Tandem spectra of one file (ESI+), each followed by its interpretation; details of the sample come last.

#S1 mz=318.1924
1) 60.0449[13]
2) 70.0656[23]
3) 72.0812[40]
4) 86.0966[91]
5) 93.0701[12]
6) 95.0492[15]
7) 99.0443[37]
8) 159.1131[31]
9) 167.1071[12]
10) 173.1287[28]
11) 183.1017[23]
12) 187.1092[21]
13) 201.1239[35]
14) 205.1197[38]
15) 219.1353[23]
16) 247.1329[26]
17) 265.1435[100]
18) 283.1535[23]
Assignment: Best ion formula, uncertain: C15H28NO6+. This scan alone may not settle the call. tR 114 s.

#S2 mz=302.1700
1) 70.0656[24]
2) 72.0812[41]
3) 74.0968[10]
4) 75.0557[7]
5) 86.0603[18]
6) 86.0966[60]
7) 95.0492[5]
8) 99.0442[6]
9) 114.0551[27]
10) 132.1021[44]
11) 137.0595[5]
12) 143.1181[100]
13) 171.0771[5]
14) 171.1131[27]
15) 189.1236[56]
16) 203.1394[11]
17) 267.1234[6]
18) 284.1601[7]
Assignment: C13H24N3O5+; most likely C13H23N3O5 as [M+H]+. No structure assigned. tR 115 s.

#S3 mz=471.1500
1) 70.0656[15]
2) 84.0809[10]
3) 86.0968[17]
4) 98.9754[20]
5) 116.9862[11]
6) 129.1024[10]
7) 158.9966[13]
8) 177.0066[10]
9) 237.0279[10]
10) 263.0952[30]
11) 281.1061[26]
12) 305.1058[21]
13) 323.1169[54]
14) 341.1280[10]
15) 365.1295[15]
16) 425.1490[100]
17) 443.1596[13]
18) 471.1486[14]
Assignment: By mass alone: 129.1024 C6H13N2O+, 86.0968 C5H12N+, 84.0809 C5H10N+, 70.0656 C4H8N+. Possible markers: 86.0968 (leucine or isoleucine immonium), 70.0656 (proline immonium). No confident formula. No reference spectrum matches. tR 115 s.

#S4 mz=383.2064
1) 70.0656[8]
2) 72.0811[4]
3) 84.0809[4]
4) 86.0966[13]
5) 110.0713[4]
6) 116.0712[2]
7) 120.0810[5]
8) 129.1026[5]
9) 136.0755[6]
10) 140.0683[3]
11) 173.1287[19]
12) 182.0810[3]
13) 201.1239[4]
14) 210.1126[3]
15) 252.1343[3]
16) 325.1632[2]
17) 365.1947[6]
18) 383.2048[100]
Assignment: Losses from the precursor: H2O to 365.1947. By mass alone: 173.1287 C8H17N2O2+, 129.1026 C6H13N2O+, 120.0810 C8H10N+, 86.0966 C5H12N+, 70.0656 C4H8N+. Possible markers: 120.0810 (phenylalanine immonium), 86.0966 (leucine or isoleucine immonium), 70.0656 (proline immonium). No confident formula. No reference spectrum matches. tR 116 s.

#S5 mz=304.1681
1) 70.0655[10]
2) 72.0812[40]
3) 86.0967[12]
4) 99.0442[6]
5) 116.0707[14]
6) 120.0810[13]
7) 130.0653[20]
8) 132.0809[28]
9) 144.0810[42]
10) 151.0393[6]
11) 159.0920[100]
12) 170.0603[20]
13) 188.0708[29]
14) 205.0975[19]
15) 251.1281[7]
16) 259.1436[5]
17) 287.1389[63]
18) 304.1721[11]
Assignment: Likely Val-trp, CC(C)C(N)C(=O)NC(Cc1c[nH]c2ccccc12)C(=O)O or a close isomer (C16H21N3O3, [M+H]+). tR 117 s.
Candidates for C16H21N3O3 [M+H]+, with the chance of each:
  Val-trp, CC(C)C(N)C(=O)NC(Cc1c[nH]c2ccccc12)C(=O)O (9%)
  2-(2-aminopentanoylamino)-3-(1H-indol-3-yl)propanoic acid, CCCC(N)C(=O)NC(Cc1c[nH]c2ccccc12)C(=O)O (6%)
  tryptophylvaline, CC(C)C(NC(=O)C(N)Cc1c[nH]c2ccccc12)C(=O)O (5%)
  something else (80%)

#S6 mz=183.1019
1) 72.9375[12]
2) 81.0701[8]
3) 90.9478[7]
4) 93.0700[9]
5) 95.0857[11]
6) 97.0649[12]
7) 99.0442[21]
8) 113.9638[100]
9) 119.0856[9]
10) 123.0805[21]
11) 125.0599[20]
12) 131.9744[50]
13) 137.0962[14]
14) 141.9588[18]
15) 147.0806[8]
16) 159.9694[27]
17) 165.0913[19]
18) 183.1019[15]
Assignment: Losses from the precursor: H2O to 165.0913, CH2O2 to 137.0962. C10H15O3+; most likely C10H14O3 as [M+H]+. No structure assigned. Some main peaks are unassigned, so the spectrum may be mixed. tR 117 s.

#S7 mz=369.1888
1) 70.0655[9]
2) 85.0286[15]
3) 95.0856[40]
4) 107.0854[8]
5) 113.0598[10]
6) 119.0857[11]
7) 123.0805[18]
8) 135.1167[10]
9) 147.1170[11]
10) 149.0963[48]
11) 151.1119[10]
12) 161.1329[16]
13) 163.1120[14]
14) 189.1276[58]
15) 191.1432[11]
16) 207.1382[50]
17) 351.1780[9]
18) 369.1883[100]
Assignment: Losses from the precursor: H2O to 351.1780. By mass alone: 163.1120 C11H15O+, 161.1329 C12H17+, 149.0963 C10H13O+, 95.0856 C7H11+, 85.0286 C4H5O2+. Tentative formulas, best first: C14H29N2O9+ (100% of fragment height). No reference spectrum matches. tR 117 s.

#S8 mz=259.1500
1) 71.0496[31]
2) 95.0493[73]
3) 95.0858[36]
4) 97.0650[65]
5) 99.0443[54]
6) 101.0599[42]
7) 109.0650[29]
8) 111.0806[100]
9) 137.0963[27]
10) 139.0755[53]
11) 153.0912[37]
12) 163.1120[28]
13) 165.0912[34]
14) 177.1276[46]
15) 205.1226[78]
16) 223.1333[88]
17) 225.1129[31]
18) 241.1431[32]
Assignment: By mass alone: 95.0858 C7H11+. No confident formula. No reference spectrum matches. tR 118 s.

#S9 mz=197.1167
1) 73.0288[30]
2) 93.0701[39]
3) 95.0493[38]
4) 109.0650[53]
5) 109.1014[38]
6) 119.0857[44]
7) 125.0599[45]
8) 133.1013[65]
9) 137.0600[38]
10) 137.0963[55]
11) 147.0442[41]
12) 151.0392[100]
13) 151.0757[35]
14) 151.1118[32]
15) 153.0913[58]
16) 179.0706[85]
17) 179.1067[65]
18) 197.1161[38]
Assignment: Losses from the precursor: H2O to 179.1067, CH2O2 to 151.1118, C2H6O to 151.0757, C2H4O2 to 137.0963. By mass alone: 137.0963 C9H13O+, 125.0599 C7H9O2+, 119.0857 C9H11+, 109.0650 C7H9O+, 93.0701 C7H9+. No confident formula. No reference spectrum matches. tR 118 s.

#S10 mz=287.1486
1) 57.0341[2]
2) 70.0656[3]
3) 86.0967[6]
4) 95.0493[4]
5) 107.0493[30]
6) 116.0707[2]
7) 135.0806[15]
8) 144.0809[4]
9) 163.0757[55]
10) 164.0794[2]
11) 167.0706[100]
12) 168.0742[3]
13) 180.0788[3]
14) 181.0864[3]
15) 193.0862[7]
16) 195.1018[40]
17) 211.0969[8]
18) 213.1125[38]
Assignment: [M+H]+ of C14H22O6; best candidate, uncertain: COc1cc(CCCO)cc(OC)c1OC(CO)CO. Class: Benzene and substituted derivatives. tR 119 s.
Candidates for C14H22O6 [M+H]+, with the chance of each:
  COc1cc(CCCO)cc(OC)c1OC(CO)CO (67%)
  something else (33%)

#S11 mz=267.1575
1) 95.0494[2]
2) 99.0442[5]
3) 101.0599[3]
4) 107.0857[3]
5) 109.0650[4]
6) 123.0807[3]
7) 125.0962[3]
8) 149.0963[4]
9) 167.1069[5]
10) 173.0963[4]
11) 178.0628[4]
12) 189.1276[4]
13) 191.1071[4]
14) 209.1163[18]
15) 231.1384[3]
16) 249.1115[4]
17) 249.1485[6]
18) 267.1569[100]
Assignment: By mass alone: 149.0963 C10H13O+, 109.0650 C7H9O+, 107.0857 C8H11+, 101.0599 C5H9O2+, 99.0442 C5H7O2+. No confident formula. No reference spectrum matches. tR 120 s.

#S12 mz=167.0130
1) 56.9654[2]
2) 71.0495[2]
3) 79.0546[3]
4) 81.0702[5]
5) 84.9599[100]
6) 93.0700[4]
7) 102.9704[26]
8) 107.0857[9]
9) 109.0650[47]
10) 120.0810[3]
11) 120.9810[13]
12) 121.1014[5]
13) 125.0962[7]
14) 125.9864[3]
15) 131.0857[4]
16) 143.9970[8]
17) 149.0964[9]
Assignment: Reads as calcium adduct ion (CaC5H7N2O2+). tR 120 s.

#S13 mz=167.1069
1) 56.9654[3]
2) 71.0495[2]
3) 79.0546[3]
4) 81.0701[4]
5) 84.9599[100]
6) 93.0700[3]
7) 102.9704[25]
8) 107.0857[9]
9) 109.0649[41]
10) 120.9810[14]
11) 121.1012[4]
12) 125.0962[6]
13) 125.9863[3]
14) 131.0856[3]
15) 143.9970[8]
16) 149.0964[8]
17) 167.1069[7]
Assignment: C10H15O2+; most likely C10H14O2 as [M+H]+. No structure assigned. Some main peaks are unassigned, so the spectrum may be mixed. tR 120 s.

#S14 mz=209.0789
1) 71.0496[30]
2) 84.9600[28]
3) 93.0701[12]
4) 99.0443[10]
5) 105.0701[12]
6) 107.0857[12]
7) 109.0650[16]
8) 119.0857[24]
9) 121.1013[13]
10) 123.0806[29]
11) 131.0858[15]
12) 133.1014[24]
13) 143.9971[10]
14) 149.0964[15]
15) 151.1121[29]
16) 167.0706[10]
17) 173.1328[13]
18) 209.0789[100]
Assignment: Best ion formula, uncertain: C9H14NaO4+. tR 123 s.

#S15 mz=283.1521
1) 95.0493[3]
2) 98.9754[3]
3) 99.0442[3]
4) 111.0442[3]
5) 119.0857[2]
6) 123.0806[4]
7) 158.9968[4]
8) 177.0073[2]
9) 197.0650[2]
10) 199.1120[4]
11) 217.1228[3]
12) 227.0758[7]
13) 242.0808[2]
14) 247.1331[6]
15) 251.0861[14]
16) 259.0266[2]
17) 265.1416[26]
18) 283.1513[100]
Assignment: Losses from the precursor: H2O to 265.1416. Best ion formula, uncertain: C13H24NaO5+. This scan alone may not settle the call. tR 124 s.

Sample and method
Sample origin: Homo sapiens
Acquired on: Q Exactive
Preparation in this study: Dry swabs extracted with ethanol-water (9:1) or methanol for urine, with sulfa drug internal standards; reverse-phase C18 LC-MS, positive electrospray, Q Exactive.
Clinical group: healthy
Extract: ethanol-water (9:1)
Method: C18 positive ESI, Q Exactive
Material: vagina
Title: Amerindians UrbanizationGradient
MassIVE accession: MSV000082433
